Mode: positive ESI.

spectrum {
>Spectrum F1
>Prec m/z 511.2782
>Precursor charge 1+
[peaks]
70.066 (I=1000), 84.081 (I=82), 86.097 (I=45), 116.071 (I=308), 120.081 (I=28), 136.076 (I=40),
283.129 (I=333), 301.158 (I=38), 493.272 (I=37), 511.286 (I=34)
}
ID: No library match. Formula: undetermined. Fragments with one fitting formula: 116.071 C5H10NO2+, 84.081 C5H10N+, 70.066 C4H8N+. Often a marker: 70.066 (proline immonium); isomers are possible. tR 543 s.

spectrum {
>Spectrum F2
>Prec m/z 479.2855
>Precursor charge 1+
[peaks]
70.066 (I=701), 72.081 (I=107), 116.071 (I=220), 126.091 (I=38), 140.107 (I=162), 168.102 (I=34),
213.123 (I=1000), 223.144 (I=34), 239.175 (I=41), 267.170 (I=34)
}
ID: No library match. Formula: undetermined. Fragments with one fitting formula: 140.107 C8H14NO+, 116.071 C5H10NO2+, 72.081 C4H10N+, 70.066 C4H8N+. Often a marker: 70.066 (proline immonium); isomers are possible. tR 548 s.

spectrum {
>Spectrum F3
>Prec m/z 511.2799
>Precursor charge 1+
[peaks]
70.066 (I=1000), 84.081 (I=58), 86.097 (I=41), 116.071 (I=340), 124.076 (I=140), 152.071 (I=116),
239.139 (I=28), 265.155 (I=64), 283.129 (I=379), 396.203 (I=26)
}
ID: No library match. Ranked ion formulas (unconfirmed): C29H39N2O6+ 0.40. Fragments with one fitting formula: 152.071 C8H10NO2+, 124.076 C7H10NO+, 116.071 C5H10NO2+, 84.081 C5H10N+. tR 551 s.

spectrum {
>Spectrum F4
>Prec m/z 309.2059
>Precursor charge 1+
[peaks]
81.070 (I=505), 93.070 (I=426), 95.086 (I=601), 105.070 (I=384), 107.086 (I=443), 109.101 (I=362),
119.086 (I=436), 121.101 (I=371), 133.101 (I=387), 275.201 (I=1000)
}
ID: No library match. Formula: undetermined. Fragments with one fitting formula: 133.101 C10H13+, 121.101 C9H13+, 119.086 C9H11+, 109.101 C8H13+, 107.086 C8H11+, 105.070 C8H9+, 95.086 C7H11+, 93.070 C7H9+, 81.070 C6H9+. tR 552 s.

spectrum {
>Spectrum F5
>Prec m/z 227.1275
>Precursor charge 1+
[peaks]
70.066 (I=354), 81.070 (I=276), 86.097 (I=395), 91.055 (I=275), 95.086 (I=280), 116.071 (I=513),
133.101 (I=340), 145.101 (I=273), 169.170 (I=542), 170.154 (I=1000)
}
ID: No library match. Formula: undetermined. Losses from the precursor: C5H8O4 to 95.086, C6H10O4 to 81.070. Fragments with one fitting formula: 133.101 C10H13+, 95.086 C7H11+, 91.055 C7H7+, 86.097 C5H12N+, 81.070 C6H9+, 70.066 C4H8N+. Often a marker: 91.055 (benzyl or tropylium), 86.097 (leucine or isoleucine immonium), 70.066 (proline immonium); isomers are possible. tR 555 s.

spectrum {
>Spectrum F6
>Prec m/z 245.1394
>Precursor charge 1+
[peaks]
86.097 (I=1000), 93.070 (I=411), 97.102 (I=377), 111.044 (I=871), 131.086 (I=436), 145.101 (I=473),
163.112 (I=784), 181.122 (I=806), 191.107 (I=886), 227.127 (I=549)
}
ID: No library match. Formula: undetermined. Fragments with one fitting formula: 111.044 C6H7O2+, 97.102 C7H13+, 93.070 C7H9+, 86.097 C5H12N+. Often a marker: 86.097 (leucine or isoleucine immonium); isomers are possible. tR 556 s.

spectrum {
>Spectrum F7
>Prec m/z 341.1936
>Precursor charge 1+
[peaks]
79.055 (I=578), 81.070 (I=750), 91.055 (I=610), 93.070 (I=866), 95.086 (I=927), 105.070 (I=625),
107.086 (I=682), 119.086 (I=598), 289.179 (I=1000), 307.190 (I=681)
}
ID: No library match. Formula: undetermined. Fragments with one fitting formula: 119.086 C9H11+, 107.086 C8H11+, 105.070 C8H9+, 95.086 C7H11+, 93.070 C7H9+, 91.055 C7H7+, 81.070 C6H9+, 79.055 C6H7+. Often a marker: 91.055 (benzyl or tropylium); isomers are possible. tR 557 s.

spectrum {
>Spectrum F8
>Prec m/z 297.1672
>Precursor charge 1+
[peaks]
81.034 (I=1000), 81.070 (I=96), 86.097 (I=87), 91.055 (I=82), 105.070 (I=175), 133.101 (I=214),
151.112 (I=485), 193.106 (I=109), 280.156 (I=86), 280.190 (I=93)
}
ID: Best ion formula, uncertain: C14H26NaO5+. Another ion of the same compound would help confirm this. Estimated probability 0.72. tR 558 s.
Peak assignments: 151.112: C10H15O+ (C4H11NaO4 lost) | 133.101: C10H13+ (C4H13NaO5 lost) | 105.070: C8H9+ (C6H17NaO5 lost) | 91.055: C7H7+ | 81.070: C6H9+ | 81.034: C5H5O+

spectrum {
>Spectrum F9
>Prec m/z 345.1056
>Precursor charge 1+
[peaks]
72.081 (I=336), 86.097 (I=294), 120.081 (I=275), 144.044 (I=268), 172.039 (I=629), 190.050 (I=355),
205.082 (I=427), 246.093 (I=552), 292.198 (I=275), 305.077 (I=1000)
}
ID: C15H18N2NaO6+; most likely C15H18N2O6 as [M+Na]+. No structure assigned. A better scan would help confirm this. Estimated probability 0.81. tR 558 s.
Structure candidates for C15H18N2O6 [M+Na]+, most likely first: O=C(O)CCC(=O)NC(Cc1ccccc1)C(=O)NCC(=O)O (in silico), p=0.16 | other, p=0.84
Peak assignments: 205.082: C7H13N2O5+ (C8H5NaO lost) | 190.050: C10H8NO3+ (C5H10NNaO3 lost) | 172.039: C10H6NO2+ (C5H12NNaO4 lost) | 144.044: C9H6NO+ | 120.081: C8H10N+ | 86.097: C5H12N+ | 72.081: C4H10N+

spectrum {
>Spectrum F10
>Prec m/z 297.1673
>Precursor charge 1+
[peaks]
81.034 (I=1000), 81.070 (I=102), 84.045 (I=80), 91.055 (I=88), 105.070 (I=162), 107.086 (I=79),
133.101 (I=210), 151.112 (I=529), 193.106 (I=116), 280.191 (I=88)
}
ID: Best ion formula, uncertain: C14H26NaO5+. Another ion of the same compound would help confirm this. Estimated probability 0.74. tR 559 s.
Peak assignments: 151.112: C10H15O+ (C4H11NaO4 lost) | 133.101: C10H13+ (C4H13NaO5 lost) | 107.086: C8H11+ (C6H15NaO5 lost) | 105.070: C8H9+ (C6H17NaO5 lost) | 91.055: C7H7+ | 81.070: C6H9+ | 81.034: C5H5O+

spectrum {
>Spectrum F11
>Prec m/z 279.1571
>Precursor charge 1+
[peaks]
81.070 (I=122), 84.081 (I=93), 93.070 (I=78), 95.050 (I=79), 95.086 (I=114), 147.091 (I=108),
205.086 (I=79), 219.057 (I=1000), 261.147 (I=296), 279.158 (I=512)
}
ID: C14H24NaO4+; most likely C14H24O4 as [M+Na]+. No structure assigned. tR 560 s.

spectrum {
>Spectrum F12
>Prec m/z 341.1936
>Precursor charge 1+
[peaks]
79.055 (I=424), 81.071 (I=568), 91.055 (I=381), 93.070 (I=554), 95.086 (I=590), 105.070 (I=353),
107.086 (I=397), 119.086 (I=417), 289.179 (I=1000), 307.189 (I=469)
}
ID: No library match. Formula: undetermined. Fragments with one fitting formula: 119.086 C9H11+, 107.086 C8H11+, 105.070 C8H9+, 95.086 C7H11+, 93.070 C7H9+, 91.055 C7H7+, 81.071 C6H9+, 79.055 C6H7+. Often a marker: 91.055 (benzyl or tropylium); isomers are possible. tR 561 s.

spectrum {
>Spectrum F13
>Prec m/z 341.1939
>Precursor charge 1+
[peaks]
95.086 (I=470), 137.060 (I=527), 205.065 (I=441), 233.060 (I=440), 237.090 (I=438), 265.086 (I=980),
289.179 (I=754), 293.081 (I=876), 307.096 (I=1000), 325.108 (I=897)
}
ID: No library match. Formula: undetermined. Fragments with one fitting formula: 95.086 C7H11+. tR 564 s.

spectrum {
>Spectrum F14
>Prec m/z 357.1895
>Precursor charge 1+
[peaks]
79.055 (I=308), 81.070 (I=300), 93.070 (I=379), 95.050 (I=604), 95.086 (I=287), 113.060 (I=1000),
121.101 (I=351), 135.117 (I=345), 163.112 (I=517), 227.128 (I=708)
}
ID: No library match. Formula: undetermined. Fragments with one fitting formula: 163.112 C11H15O+, 135.117 C10H15+, 121.101 C9H13+, 113.060 C6H9O2+, 95.086 C7H11+, 95.050 C6H7O+, 93.070 C7H9+, 81.070 C6H9+, 79.055 C6H7+. tR 564 s.

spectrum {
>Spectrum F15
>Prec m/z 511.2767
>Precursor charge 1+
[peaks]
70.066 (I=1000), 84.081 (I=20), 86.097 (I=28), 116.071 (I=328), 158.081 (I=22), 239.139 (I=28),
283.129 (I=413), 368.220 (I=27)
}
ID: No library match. Ranked ion formulas (unconfirmed): C24H39N4O8+ 0.20. Fragments with one fitting formula: 116.071 C5H10NO2+, 70.066 C4H8N+. Often a marker: 70.066 (proline immonium); isomers are possible. tR 568 s.

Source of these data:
Species: Streptomyces pratensis
Mass spectrometer: Q Exactive
Run details: extract: PBS; genotype: wild type; medium: SY
Title: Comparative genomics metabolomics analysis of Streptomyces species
